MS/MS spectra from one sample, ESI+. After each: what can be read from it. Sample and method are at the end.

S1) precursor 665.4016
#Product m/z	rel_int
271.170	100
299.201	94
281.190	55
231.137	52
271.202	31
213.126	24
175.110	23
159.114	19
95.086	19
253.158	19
Ion formula probably C40H57O8+. Confidence 0.84. Retention 11.4 min.
Assigned peaks: 95.086 C7H11+ | 231.137 C15H19O2+ | 253.158 C18H21O+ | 271.170 C18H23O2+ | 281.190 C20H25O+ | 299.201 C20H27O2+

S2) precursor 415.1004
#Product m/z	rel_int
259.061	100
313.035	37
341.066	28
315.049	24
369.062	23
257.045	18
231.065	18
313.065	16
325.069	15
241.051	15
Tentatively CCOC1OC(=O)c2c(O)c(C)c3c(c21)Oc1c(C=O)c(OC)cc(C)c1C(=O)O3 or a related isomer (C21H18O9, [M+H]+). Confidence 0.51. Retention 11.4 min.
Assigned peaks: 231.065 C13H11O4+ (C8H8O5 lost) | 257.045 C14H9O5+ (C7H10O4 lost) | 259.061 C14H11O5+ (C7H8O4 lost) | 313.035 C16H9O7+ (C5H10O2 lost) | 315.049 C16H11O7+ (C5H8O2 lost) | 341.066 C18H13O7+ (C3H6O2 lost) | 369.062 C19H13O8+ (C2H6O lost)
Structure candidates for C21H18O9 [M+H]+, most likely first: CCOC1OC(=O)c2c(O)c(C)c3c(c21)Oc1c(C=O)c(OC)cc(C)c1C(=O)O3, p=27% | CCOc1c(C)c2c(c3c1C(=O)OC3O)Oc1c(C=O)c(OC)cc(C)c1C(=O)O2, p=7% | other, p=66%

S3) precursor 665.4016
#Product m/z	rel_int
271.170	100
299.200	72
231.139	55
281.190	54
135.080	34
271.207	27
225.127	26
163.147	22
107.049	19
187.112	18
Ion formula probably C40H57O8+. Confidence 0.87. Retention 11.4 min.
Assigned peaks: 107.049 C7H7O+ | 135.080 C9H11O+ | 187.112 C13H15O+ | 225.127 C16H17O+ | 231.139 C15H19O2+ | 271.170 C18H23O2+ | 281.190 C20H25O+ | 299.200 C20H27O2+

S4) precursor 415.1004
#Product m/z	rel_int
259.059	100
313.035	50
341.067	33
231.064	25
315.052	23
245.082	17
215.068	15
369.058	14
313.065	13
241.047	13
Tentatively CCOC1OC(=O)c2c(O)c(C)c3c(c21)Oc1c(C=O)c(OC)cc(C)c1C(=O)O3 or a related isomer (C21H18O9, [M+H]+). Confidence 0.51. Retention 11.4 min.
Assigned peaks: 245.082 C14H13O4+ (C7H6O5 lost) | 259.059 C14H11O5+ (C7H8O4 lost) | 313.035 C16H9O7+ (C5H10O2 lost) | 341.067 C18H13O7+ (C3H6O2 lost)
Structure candidates for C21H18O9 [M+H]+, most likely first: CCOC1OC(=O)c2c(O)c(C)c3c(c21)Oc1c(C=O)c(OC)cc(C)c1C(=O)O3, p=27% | CCOc1c(C)c2c(c3c1C(=O)OC3O)Oc1c(C=O)c(OC)cc(C)c1C(=O)O2, p=7% | other, p=66%

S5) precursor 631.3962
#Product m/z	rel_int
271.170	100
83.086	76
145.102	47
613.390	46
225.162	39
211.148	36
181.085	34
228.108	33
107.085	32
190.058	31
Precursor loses H2O to 613.390. By mass alone: 145.102 C11H13+, 107.085 C8H11+, 83.086 C6H11+. Retention 11.4 min.

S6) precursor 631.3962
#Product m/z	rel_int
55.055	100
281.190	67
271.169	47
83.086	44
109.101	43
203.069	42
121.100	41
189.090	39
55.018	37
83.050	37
By mass alone: 109.101 C8H13+, 83.086 C6H11+, 83.050 C5H7O+, 55.055 C4H7+, 55.018 C3H3O+. Retention 11.4 min.

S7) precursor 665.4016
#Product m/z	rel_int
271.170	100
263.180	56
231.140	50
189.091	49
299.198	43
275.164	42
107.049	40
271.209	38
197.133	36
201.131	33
Ion formula probably C40H57O8+. A better scan would help confirm this. Confidence 0.86. Retention 11.4 min.
Assigned peaks: 107.049 C7H7O+ | 189.091 C12H13O2+ | 197.133 C15H17+ | 263.180 C20H23+ | 271.170 C18H23O2+ | 275.164 C17H23O3+

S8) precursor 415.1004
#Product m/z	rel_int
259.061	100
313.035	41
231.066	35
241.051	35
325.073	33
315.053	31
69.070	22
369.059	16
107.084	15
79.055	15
Tentatively CCOC1OC(=O)c2c(O)c(C)c3c(c21)Oc1c(C=O)c(OC)cc(C)c1C(=O)O3 or a related isomer (C21H18O9, [M+H]+). Confidence 0.51. Retention 11.4 min.
Assigned peaks: 69.070 C5H9+ | 231.066 C13H11O4+ (C8H8O5 lost) | 259.061 C14H11O5+ (C7H8O4 lost) | 313.035 C16H9O7+ (C5H10O2 lost) | 369.059 C19H13O8+ (C2H6O lost)
Structure candidates for C21H18O9 [M+H]+, most likely first: CCOC1OC(=O)c2c(O)c(C)c3c(c21)Oc1c(C=O)c(OC)cc(C)c1C(=O)O3, p=26% | CCOc1c(C)c2c(c3c1C(=O)OC3O)Oc1c(C=O)c(OC)cc(C)c1C(=O)O2, p=7% | other, p=67%

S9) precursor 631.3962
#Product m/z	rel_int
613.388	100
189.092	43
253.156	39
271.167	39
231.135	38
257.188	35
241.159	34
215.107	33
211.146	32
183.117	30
Ion formula probably C40H55O6+. A better scan would help confirm this. Retention 11.4 min.

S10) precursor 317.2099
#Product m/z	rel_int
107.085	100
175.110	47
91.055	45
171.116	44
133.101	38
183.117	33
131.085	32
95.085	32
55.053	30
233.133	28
C20H29O3+; most likely C20H28O3 as [M+H]+. No structure assigned. Retention 11.4 min.

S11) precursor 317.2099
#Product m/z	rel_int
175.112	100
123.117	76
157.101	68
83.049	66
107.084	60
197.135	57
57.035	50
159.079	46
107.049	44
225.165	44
C20H29O3+; most likely C20H28O3 as [M+H]+. No structure assigned. Confidence 0.84. Retention 11.4 min.
Assigned peaks: 57.035 C3H5O+ | 83.049 C5H7O+ | 107.049 C7H7O+ | 123.117 C9H15+ (C11H14O3 lost) | 157.101 C12H13+ (C8H16O3 lost) | 175.112 C12H15O+ (C8H14O2 lost) | 225.165 C17H21+ (C3H8O3 lost)
Structure candidates for C20H28O3 [M+H]+, most likely first: Gestronol, CC(=O)C1(O)CCC2C3CCC4=CC(=O)CCC4C3CCC21C, p=31% | 5,6-epoxyretinoate, CC(C=CC12OC1(C)CCCC2(C)C)=CC=CC(C)=CC(=O)O, p=9% | Sarcodonin A, CC(CO)C1=C2C3=CC=C(C=O)CC(O)C3(C)CCC2(C)CC1, p=8% | other, p=52%

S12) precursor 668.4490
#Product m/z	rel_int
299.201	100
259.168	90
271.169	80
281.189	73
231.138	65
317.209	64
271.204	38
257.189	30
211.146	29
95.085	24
No confident match or formula. Retention 11.4 min.

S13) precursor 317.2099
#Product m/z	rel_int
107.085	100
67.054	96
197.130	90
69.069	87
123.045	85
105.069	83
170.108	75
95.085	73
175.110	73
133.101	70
The ion is C20H29O3+. Retention 11.5 min.

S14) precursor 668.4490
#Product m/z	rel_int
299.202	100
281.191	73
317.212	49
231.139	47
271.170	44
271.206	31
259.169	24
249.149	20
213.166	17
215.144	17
Not annotated. Retention 11.5 min.

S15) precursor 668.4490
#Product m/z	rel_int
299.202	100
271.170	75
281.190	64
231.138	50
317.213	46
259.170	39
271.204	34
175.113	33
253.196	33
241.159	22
Not annotated. Retention 11.5 min.

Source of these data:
Source: Sandwithia guyanensis
Instrument: 6520 Quadrupole Time-of-Flight LC/MS
Preparation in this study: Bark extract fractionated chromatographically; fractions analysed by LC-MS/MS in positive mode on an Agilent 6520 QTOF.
Study design: Untargeted LC-MS/MS profiling of a Sandwithia guyanensis bark extract and its chromatographic fractions. The runs are fractions of one extract, so no group comparison is designed.
Material: bark
Fraction: F14
Project: Sandwithia guyanensis extract and fractions
Repository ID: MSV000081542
